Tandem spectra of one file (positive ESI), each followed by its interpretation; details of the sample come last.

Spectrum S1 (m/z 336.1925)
**20-100%** 86.0973 [C5H12N+]	120.0814 [C8H10N+]	223.1084 [C11H15N2O3+]	233.1656 [C14H21N2O+]
**0-20%** 69.0708 [C5H9+]	70.0661	261.1606 [C15H21N2O2+]
Best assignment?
[M+H]+ of C17H25N3O4; a weak lead is Leu-Phe-Gly, CC(C)CC(N)C(=O)NC(Cc1ccccc1)C(=O)NCC(=O)O or something close to it. Likely class: Polypeptides. Retention time: 2.5 min.
Chance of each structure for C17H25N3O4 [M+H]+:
- Leu-Phe-Gly, CC(C)CC(N)C(=O)NC(Cc1ccccc1)C(=O)NCC(=O)O, p=38%
- Ile-Phe-Gly, CCC(C)C(N)C(=O)NC(Cc1ccccc1)C(=O)NCC(=O)O, p=7%
- other, p=55%

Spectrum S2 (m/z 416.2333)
**20-100%** 70.0660 [C4H8N+]	86.0972 [C5H12N+]	110.0719 [C5H8N3+]	166.0616 [C7H8N3O2+]	234.1244 [C12H16N3O2+]	251.1508 [C12H19N4O2+]	303.1458 [C15H19N4O3+]
**0-20%** 71.0694	72.0817 [C4H10N+]	84.0816 [C5H10N+]	120.0816	129.1028 [C6H13N2O+]	132.1028 [C6H14NO2+]	133.0612 [C4H9N2O3+]	136.0760 [C8H10NO+]	138.0672	143.1183 [C7H15N2O+]	156.0773 [C6H10N3O2+]	171.1134 [C8H15N2O2+]	178.1340 [C10H16N3+]	207.1128 [C11H15N2O2+]	223.1556 [C11H19N4O+]	228.1351 [C10H18N3O3+]	229.1553 [C11H21N2O3+]	230.1585	246.1456 [C10H20N3O4+]	285.1333	416.2293 [precursor]
Which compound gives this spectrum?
[M+H]+ of C21H29N5O4; a weak lead is CCC(C)C(N)C(=O)NC(Cc1cnc[nH]1)C(=O)NC(Cc1ccccc1)C(=O)O or something close to it. Likely class: Polypeptides. Retention time: 2.8 min.
Chance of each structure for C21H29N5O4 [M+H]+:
- CCC(C)C(N)C(=O)NC(Cc1cnc[nH]1)C(=O)NC(Cc1ccccc1)C(=O)O, p=19%
- CC(C)CC(N)C(=O)NC(Cc1cnc[nH]1)C(=O)NC(Cc1ccccc1)C(=O)O, p=4%
- other, p=77%

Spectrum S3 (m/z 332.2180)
**20-100%** 72.0817 [C4H10N+]	74.0609 [C3H8NO+]	86.0972 [C5H12N+]	128.1075 [C7H14NO+]	142.1231 [C8H16NO+]	173.1290 [C8H17N2O2+]	187.1447 [C9H19N2O2+]	201.1239 [C9H17N2O3+]	215.1396 [C10H19N2O3+]	219.1345 [C9H19N2O4+]	233.1503 [C10H21N2O4+]
**0-20%** 55.0552	56.0504 [C3H6N+]	70.0661 [C4H8N+]	111.0924	118.0868 [C5H12NO2+]	120.0812	125.1078 [C7H13N2+]	132.1024 [C6H14NO2+]	138.0918 [C8H12NO+]	152.1074 [C9H14NO+]	155.1185 [C8H15N2O+]	169.1339 [C9H17N2O+]	183.1135 [C9H15N2O2+]	197.1291 [C10H17N2O2+]	229.1190	243.1345	314.2082 [C15H28N3O4+]
Best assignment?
Ion C15H30N3O5+, likely [M+H]+ of C15H29N3O5; structure open. Retention time: 2.6 min.
Chance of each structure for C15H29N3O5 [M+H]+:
- Leu-Thr-Val, CC(C)CC(N)C(=O)NC(C(=O)NC(C(=O)O)C(C)C)C(C)O, p=7%
- Val-Thr-Leu, CC(C)CC(NC(=O)C(NC(=O)C(N)C(C)C)C(C)O)C(=O)O, p=7%
- other, p=86%

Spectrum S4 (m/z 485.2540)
**20-100%** 70.0660 [C4H8N+]	155.0820 [C7H11N2O2+]	329.1829 [C14H25N4O5+]
**0-20%** 72.0816 [C4H10N+]	84.0452 [C4H6NO+]	84.0816	86.0608 [C4H8NO+]	86.0972 [C5H12N+]	101.0716	110.0719 [C5H8N3+]	115.0873	118.0868 [C5H12NO2+]	127.0870 [C6H11N2O+]	129.1029 [C6H13N2O+]	136.0762 [C8H10NO+]	141.0663	175.1076	175.1208	212.1036 [C9H14N3O3+]	230.1139	232.1294 [C9H18N3O4+]	269.1074	283.1774	303.1456 [C15H19N4O3+]	305.1617	335.1884	338.1833 [C15H24N5O4+]	485.2517 [precursor]
Best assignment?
Ion formula probably C24H33N6O5+. Retention time: 2.6 min.
Chance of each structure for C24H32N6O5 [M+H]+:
- Tyr-Arg-Phe, NC(N)=NCCCC(NC(=O)C(N)Cc1ccc(O)cc1)C(=O)NC(Cc1ccccc1)C(=O)O, p=41%
- other, p=59%

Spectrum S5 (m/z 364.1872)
**20-100%** 70.0660 [C4H8N+]	171.1133 [C8H15N2O2+]	199.1083 [C9H15N2O3+]
**0-20%** 72.0817	74.0610 [C3H8NO+]	86.0973 [C5H12N+]	120.0813 [C8H10N+]	126.0917	136.0761	166.0867 [C9H12NO2+]	181.0979	187.1446	189.0742	215.1400	267.1348 [C13H19N2O4+]	364.1881 [precursor]
Identity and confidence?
Likely Pro-Thr-Phe, CC(O)C(NC(=O)C1CCCN1)C(=O)NC(Cc1ccccc1)C(=O)O or a close isomer (C18H25N3O5, [M+H]+). Retention time: 2.4 min.
Chance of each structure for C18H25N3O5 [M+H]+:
- Pro-Thr-Phe, CC(O)C(NC(=O)C1CCCN1)C(=O)NC(Cc1ccccc1)C(=O)O, p=71%
- other, p=29%

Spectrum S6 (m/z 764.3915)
**20-100%** 70.0661 [C4H8N+]	127.0872 [C6H11N2O+]	155.0820 [C7H11N2O2+]	169.1342 [C9H17N2O+]
**0-20%** 84.0816	86.0608 [C4H8NO+]	86.0975	91.8896	139.0871 [C7H11N2O+]	143.0821	167.0813 [C8H11N2O2+]	171.0772 [C7H11N2O3+]	181.1344 [C10H17N2O+]	183.1129	187.1083 [C8H15N2O3+]	197.1288 [C10H17N2O2+]	209.1299	212.1035	228.0982	244.1297 [C10H18N3O4+]	250.1199 [C12H16N3O3+]	260.1240	268.1303	325.1520	339.2033	440.2493	521.2820	662.7560
Which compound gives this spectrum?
Ion formula probably C34H54N9O11+. Retention time: 2.6 min.

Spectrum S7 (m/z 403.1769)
**20-100%** 70.0660 [C4H8N+]	86.0973 [C5H12N+]	213.0875 [C9H13N2O4+]	272.1361 [C10H18N5O4+]	375.1821 [C14H27N6O4S+]	403.1768 [precursor]
**0-20%** 60.0566	72.0817 [C4H10N+]	112.0876 [C5H10N3+]	129.1027	140.0820	141.1032	143.1183 [C7H15N2O+]	157.1090	171.1134 [C8H15N2O2+]	173.1291 [C8H17N2O2+]	183.1248 [C8H15N4O+]	185.0925	195.0768 [C9H11N2O3+]	200.1514 [C8H18N5O+]	201.1241	203.1399	212.1037	215.1399	227.1151	233.1502 [C10H21N2O4+]	255.1095 [C10H15N4O4+]
Annotation?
Ion formula probably C15H27N6O5S+. Retention time: 2.8 min.
Chance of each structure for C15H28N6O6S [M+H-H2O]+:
- Arg-Asp-Met, CSCCC(NC(=O)C(CC(=O)O)NC(=O)C(N)CCCN=C(N)N)C(=O)O, p=47%
- other, p=53%

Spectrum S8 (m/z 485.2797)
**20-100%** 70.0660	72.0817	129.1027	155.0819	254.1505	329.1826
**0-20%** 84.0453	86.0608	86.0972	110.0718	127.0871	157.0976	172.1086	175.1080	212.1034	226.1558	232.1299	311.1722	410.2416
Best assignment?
Fragments with one fitting formula: 72.0817 C4H10N+, 70.0660 C4H8N+. Commonly read as 70.0660 (proline immonium), though other structures fit. No confident formula. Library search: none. Retention time: 2.8 min.

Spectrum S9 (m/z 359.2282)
**20-100%** 72.0817 [C4H10N+]	86.0973 [C5H12N+]	117.1028 [C5H13N2O+]	228.1350 [C10H18N3O3+]	242.1507 [C11H20N3O3+]
**0-20%** 55.0552 [C4H7+]	70.0660 [C4H8N+]	84.0453 [C4H6NO+]	84.0817	129.1028 [C6H13N2O+]	131.1186 [C6H15N2O+]	132.1024	157.1340 [C8H17N2O+]	175.1078	185.1293	194.0818 [C10H12NO3+]	197.1293 [C10H17N2O2+]	211.1084 [C10H15N2O3+]	225.1238	229.1189	243.1346 [C11H19N2O4+]	260.1610 [C11H22N3O4+]	359.2321 [precursor]
What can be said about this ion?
[M+H]+ of C16H30N4O5; a weak lead is Leu-Gln-Val, CC(C)CC(N)C(=O)NC(CCC(N)=O)C(=O)NC(C(=O)O)C(C)C or something close to it. Retention time: 2.5 min.
Chance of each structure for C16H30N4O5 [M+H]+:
- Leu-Gln-Val, CC(C)CC(N)C(=O)NC(CCC(N)=O)C(=O)NC(C(=O)O)C(C)C, p=7%
- Val-Gln-Ile, CCC(C)C(NC(=O)C(CCC(N)=O)NC(=O)C(N)C(C)C)C(=O)O, p=5%
- Val-Gln-Leu, CC(C)CC(NC(=O)C(CCC(N)=O)NC(=O)C(N)C(C)C)C(=O)O, p=4%
- other, p=84%

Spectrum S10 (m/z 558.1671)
**20-100%** 70.0661 [C4H8N+]	120.0814 [C8H10N+]	122.0276 [C3H8NO2S+]	221.1291 [C12H17N2O2+]
**0-20%** 74.0610 [C3H8NO+]	84.0452 [C4H6NO+]	86.0973 [C5H12N+]	101.0716 [C4H9N2O+]	111.0559 [C5H7N2O+]	119.0822 [C4H11N2O2+]	146.0969 [C10H12N+]	153.9996	171.0772 [C7H11N2O3+]	177.9997	190.0870 [C11H12NO2+]	195.0261	203.1189 [C12H15N2O+]	222.0878 [C10H12N3O3+]	231.1141 [C13H15N2O2+]	240.0988 [C10H14N3O4+]	249.1244 [C13H17N2O3+]	258.1094	269.0963	272.0702	290.0816	292.0428	393.0910	411.1013
What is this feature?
Ion C22H32N5O8S2+, likely [M+H]+ of C22H31N5O8S2; structure open. Retention time: 2.8 min.
Chance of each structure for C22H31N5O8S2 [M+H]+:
- CC(O)C1NC(=O)C(CO)NC(=O)C(N)CSSCC(C(=O)O)NC(=O)C(Cc2ccccc2)NC1=O (in silico), p=10%
- other, p=90%

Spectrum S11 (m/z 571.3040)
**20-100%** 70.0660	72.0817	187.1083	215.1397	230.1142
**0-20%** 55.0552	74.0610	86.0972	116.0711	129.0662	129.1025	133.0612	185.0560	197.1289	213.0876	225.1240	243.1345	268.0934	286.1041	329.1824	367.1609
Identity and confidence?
Fragments with one fitting formula: 72.0817 C4H10N+, 70.0660 C4H8N+. Commonly read as 70.0660 (proline immonium), though other structures fit. No confident formula. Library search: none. Retention time: 2.6 min.

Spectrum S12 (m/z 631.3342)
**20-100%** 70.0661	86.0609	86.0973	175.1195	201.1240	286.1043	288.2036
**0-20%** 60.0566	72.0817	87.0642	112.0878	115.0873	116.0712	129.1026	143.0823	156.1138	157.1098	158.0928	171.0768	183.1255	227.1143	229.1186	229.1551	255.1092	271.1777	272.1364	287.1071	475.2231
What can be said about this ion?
Fragments with one fitting formula: 171.0768 C7H11N2O3+, 116.0712 C5H10NO2+, 115.0873 C5H11N2O+, 86.0973 C5H12N+, 86.0609 C4H8NO+, 72.0817 C4H10N+, 70.0661 C4H8N+. Commonly read as 86.0973 (leucine or isoleucine immonium), 70.0661 (proline immonium), though other structures fit. No confident formula. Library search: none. Retention time: 2.6 min.

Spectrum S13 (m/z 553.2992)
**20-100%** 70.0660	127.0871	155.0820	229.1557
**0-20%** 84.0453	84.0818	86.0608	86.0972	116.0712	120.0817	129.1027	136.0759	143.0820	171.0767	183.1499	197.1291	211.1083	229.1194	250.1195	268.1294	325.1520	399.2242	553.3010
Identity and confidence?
Fragments with one fitting formula: 171.0767 C7H11N2O3+, 86.0972 C5H12N+, 86.0608 C4H8NO+, 70.0660 C4H8N+. Commonly read as 70.0660 (proline immonium), though other structures fit. No confident formula. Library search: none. Retention time: 2.6 min.

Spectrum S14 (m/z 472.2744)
**20-100%** 70.0661 [C4H8N+]	155.0820 [C7H11N2O2+]	169.1341 [C9H17N2O+]	197.1291 [C10H17N2O2+]	302.1720 [C13H24N3O5+]
**0-20%** 72.0817 [C4H10N+]	86.0973 [C5H12N+]	127.0871 [C6H11N2O+]	129.1028	133.0615	147.0770	171.1132	205.1192	226.1557 [C11H20N3O2+]	244.1299	254.1507 [C12H20N3O3+]	268.1662 [C13H22N3O3+]	339.2401	359.1937	367.2349 [C18H31N4O4+]	472.2764 [precursor]
What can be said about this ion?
Ion formula probably C21H38N5O7+. This scan alone may not settle the call. Retention time: 2.6 min.

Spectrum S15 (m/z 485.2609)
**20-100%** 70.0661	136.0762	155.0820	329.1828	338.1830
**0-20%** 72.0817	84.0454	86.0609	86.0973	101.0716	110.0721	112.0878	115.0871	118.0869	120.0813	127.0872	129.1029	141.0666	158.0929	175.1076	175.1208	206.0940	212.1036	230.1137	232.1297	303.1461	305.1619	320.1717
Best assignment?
Fragments with one fitting formula: 118.0869 C5H12NO2+, 115.0871 C5H11N2O+, 86.0973 C5H12N+, 86.0609 C4H8NO+, 84.0454 C4H6NO+, 72.0817 C4H10N+, 70.0661 C4H8N+. Commonly read as 70.0661 (proline immonium), though other structures fit. No confident formula. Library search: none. Retention time: 2.6 min.

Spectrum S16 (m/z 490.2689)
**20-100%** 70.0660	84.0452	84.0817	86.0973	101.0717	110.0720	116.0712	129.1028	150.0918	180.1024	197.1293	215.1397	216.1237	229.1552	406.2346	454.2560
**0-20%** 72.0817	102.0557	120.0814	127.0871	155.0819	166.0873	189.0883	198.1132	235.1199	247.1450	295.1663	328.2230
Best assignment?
Fragments with one fitting formula: 120.0814 C8H10N+, 116.0712 C5H10NO2+, 102.0557 C4H8NO2+, 101.0717 C4H9N2O+, 86.0973 C5H12N+, 84.0817 C5H10N+, 84.0452 C4H6NO+, 72.0817 C4H10N+, 70.0660 C4H8N+. Commonly read as 86.0973 (leucine or isoleucine immonium), 84.0817 (lysine or pipecolate immonium), 84.0452 (glutamate or glutamine fragment), though other structures fit. No confident formula. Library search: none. Retention time: 2.7 min.

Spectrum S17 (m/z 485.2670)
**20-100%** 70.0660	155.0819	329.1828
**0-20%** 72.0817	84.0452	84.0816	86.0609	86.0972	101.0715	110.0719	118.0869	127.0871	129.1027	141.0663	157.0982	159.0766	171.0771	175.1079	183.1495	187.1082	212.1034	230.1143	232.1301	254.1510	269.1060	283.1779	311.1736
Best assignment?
Fragments with one fitting formula: 118.0869 C5H12NO2+, 86.0972 C5H12N+, 86.0609 C4H8NO+, 84.0452 C4H6NO+, 72.0817 C4H10N+, 70.0660 C4H8N+. Commonly read as 70.0660 (proline immonium), though other structures fit. No confident formula. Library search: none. Retention time: 2.7 min.

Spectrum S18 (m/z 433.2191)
**20-100%** 70.0660 [C4H8N+]	120.0814 [C8H10N+]	166.0868 [C9H12NO2+]	286.1518 [C11H20N5O4+]	433.2206 [precursor]
**0-20%** 72.0817 [C4H10N+]	84.0452 [C4H6NO+]	86.0973 [C5H12N+]	95.0611	112.0876 [C5H10N3+]	113.0715 [C5H9N2O+]	115.0872 [C5H11N2O+]	116.0713 [C5H10NO2+]	129.0663 [C5H9N2O2+]	129.1028 [C6H13N2O+]	140.0822 [C6H10N3O+]	154.0616 [C6H8N3O2+]	181.0977 [C9H13N2O2+]	206.0929	208.1087	209.0927 [C10H13N2O3+]	226.1193 [C10H16N3O3+]	227.1031	240.1463 [C10H18N5O2+]	251.1145 [C11H15N4O3+]	252.0985 [C11H14N3O4+]	268.1410 [C11H18N5O3+]	269.1251 [C11H17N4O4+]
Identity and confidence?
Ion C20H29N6O5+, likely [M+H]+ of C20H28N6O5; structure open. Retention time: 2.8 min.
Chance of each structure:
- N=C(N)NCCCC(NC(=O)C1CCC(=O)N1)C(=O)NC(Cc1ccccc1)C(=O)O as [M+H]+ (in silico), p=16%
- Glu-Arg-Phe, NC(N)=NCCCC(NC(=O)C(N)CCC(=O)O)C(=O)NC(Cc1ccccc1)C(=O)O as [M+H-H2O]+, p=5%
- other, p=79%

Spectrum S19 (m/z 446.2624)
**20-100%** 84.0816 [C5H10N+]	86.0972 [C5H12N+]	129.1028 [C6H13N2O+]	132.1024 [C6H14NO2+]
**0-20%** 60.0454 [C2H6NO+]	69.0708 [C5H9+]	70.0661 [C4H8N+]	72.0817 [C4H10N+]	117.0664 [C4H9N2O2+]	143.1184 [C7H15N2O+]	145.0612 [C5H9N2O3+]	155.1183	171.1134 [C8H15N2O2+]	173.1291 [C8H17N2O2+]	197.1656 [C11H21N2O+]	201.1240 [C9H17N2O3+]	202.0827 [C7H12N3O4+]	219.1345 [C9H19N2O4+]	228.1350 [C10H18N3O3+]	242.1873 [C12H24N3O2+]	258.1457 [C11H20N3O4+]	269.1617	276.1562 [C11H22N3O5+]	287.1721 [C12H23N4O4+]	297.1566 [C13H21N4O4+]	315.1671 [C13H23N4O5+]	333.1780	446.2691
What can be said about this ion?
Ion C19H36N5O7+, likely [M+H]+ of C19H35N5O7; structure open. This scan alone may not settle the call. Retention time: 2.6 min.

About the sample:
Organism: Akkermansia muciniphila
MS platform: Q Exactive
Study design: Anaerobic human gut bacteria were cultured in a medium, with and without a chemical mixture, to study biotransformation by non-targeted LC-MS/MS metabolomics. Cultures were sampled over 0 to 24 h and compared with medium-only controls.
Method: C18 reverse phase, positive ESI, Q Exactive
Time: 24 h
Treatment: no chemical mixture (control)
Extract: methanol-water 4:1
Strain: ATCC BAA-835
Study: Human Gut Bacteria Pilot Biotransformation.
